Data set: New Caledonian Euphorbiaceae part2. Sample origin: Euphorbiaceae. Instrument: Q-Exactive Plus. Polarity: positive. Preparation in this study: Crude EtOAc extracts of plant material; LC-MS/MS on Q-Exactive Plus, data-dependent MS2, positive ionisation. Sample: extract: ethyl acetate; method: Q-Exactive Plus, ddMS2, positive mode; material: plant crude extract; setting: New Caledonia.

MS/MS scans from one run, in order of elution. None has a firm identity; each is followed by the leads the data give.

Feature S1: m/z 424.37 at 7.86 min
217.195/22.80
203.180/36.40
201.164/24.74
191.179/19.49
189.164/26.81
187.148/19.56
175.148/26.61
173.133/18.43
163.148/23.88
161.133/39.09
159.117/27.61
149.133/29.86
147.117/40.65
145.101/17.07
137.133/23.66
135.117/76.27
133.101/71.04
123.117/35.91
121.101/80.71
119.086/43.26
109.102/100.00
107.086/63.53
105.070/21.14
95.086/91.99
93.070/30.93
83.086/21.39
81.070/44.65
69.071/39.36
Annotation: Fragments with one fitting formula: 173.133 C13H17+, 163.148 C12H19+, 161.133 C12H17+, 159.117 C12H15+, 149.133 C11H17+, 147.117 C11H15+, 145.101 C11H13+, 137.133 C10H17+, 119.086 C9H11+, 109.102 C8H13+, 107.086 C8H11+, 105.070 C8H9+, 95.086 C7H11+, 93.070 C7H9+, 83.086 C6H11+, 81.070 C6H9+, 69.071 C5H9+.

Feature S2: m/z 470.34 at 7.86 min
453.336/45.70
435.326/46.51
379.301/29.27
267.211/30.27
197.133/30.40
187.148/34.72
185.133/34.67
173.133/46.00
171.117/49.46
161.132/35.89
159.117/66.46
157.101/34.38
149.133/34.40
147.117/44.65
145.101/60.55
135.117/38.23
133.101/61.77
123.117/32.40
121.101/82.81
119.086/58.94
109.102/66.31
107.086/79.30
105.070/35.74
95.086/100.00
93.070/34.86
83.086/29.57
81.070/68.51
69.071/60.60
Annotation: Fragments with one fitting formula: 173.133 C13H17+, 171.117 C13H15+, 161.132 C12H17+, 159.117 C12H15+, 157.101 C12H13+, 149.133 C11H17+, 147.117 C11H15+, 145.101 C11H13+, 119.086 C9H11+, 109.102 C8H13+, 107.086 C8H11+, 105.070 C8H9+, 95.086 C7H11+, 93.070 C7H9+, 83.086 C6H11+, 81.070 C6H9+, 69.071 C5H9+.

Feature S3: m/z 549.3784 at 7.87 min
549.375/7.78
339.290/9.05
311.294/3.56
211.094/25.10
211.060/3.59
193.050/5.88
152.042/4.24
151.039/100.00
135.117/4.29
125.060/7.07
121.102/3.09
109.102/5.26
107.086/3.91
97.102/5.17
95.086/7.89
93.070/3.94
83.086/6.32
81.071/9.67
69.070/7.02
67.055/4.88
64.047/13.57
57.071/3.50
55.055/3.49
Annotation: Fragments with one fitting formula: 125.060 C7H9O2+, 109.102 C8H13+, 97.102 C7H13+, 95.086 C7H11+, 69.070 C5H9+.

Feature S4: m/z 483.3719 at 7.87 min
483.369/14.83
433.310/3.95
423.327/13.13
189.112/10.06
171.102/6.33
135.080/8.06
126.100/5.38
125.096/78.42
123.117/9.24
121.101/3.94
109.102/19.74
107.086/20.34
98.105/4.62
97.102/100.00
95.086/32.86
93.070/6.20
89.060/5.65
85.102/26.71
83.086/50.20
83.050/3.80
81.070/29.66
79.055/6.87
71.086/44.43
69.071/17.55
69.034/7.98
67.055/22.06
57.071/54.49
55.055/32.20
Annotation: Fragments with one fitting formula: 171.102 C9H15O3+, 135.080 C9H11O+, 125.096 C8H13O+, 109.102 C8H13+, 107.086 C8H11+, 97.102 C7H13+, 95.086 C7H11+, 93.070 C7H9+, 85.102 C6H13+, 83.086 C6H11+, 81.070 C6H9+.

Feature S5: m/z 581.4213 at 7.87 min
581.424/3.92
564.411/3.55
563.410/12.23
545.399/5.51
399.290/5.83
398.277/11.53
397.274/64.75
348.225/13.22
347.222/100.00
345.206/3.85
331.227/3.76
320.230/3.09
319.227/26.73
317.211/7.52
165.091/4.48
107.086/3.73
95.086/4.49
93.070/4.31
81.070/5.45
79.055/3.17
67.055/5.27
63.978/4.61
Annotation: Fragments with one fitting formula: 81.070 C6H9+, 67.055 C5H7+.

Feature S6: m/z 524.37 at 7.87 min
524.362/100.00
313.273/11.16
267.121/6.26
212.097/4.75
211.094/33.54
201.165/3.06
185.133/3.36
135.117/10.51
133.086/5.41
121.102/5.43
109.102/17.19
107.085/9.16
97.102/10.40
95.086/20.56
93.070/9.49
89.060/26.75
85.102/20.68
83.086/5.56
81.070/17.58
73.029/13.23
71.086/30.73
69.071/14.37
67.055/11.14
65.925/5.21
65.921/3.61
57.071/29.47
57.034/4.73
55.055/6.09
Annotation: Fragments with one fitting formula: 109.102 C8H13+, 107.085 C8H11+, 97.102 C7H13+, 95.086 C7H11+, 93.070 C7H9+, 89.060 C4H9O2+, 85.102 C6H13+, 83.086 C6H11+, 81.070 C6H9+, 71.086 C5H11+, 69.071 C5H9+, 67.055 C5H7+.

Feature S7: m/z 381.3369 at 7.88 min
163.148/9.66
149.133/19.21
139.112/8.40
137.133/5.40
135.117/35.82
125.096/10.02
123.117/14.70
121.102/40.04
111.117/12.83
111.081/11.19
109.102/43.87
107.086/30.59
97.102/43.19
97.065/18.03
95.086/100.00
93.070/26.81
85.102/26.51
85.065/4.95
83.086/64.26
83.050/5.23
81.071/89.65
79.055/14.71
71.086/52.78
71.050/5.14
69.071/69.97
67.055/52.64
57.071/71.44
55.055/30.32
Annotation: Fragments with one fitting formula: 163.148 C12H19+, 149.133 C11H17+, 139.112 C9H15O+, 137.133 C10H17+, 125.096 C8H13O+, 111.117 C8H15+, 111.081 C7H11O+, 109.102 C8H13+, 107.086 C8H11+, 97.102 C7H13+, 97.065 C6H9O+, 95.086 C7H11+, 93.070 C7H9+, 85.102 C6H13+, 83.086 C6H11+, 83.050 C5H7O+, 81.071 C6H9+, 79.055 C6H7+, 71.050 C4H7O+.

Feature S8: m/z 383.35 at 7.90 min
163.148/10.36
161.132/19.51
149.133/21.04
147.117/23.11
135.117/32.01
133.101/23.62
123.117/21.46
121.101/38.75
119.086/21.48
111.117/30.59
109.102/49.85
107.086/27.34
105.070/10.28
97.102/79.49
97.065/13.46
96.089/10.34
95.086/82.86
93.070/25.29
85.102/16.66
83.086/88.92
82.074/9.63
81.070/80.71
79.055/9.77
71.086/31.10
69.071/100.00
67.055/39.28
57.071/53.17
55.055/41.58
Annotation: Fragments with one fitting formula: 163.148 C12H19+, 161.132 C12H17+, 149.133 C11H17+, 147.117 C11H15+, 119.086 C9H11+, 111.117 C8H15+, 109.102 C8H13+, 107.086 C8H11+, 105.070 C8H9+, 97.102 C7H13+, 97.065 C6H9O+, 95.086 C7H11+, 93.070 C7H9+, 85.102 C6H13+, 83.086 C6H11+, 81.070 C6H9+, 79.055 C6H7+, 71.086 C5H11+, 69.071 C5H9+.
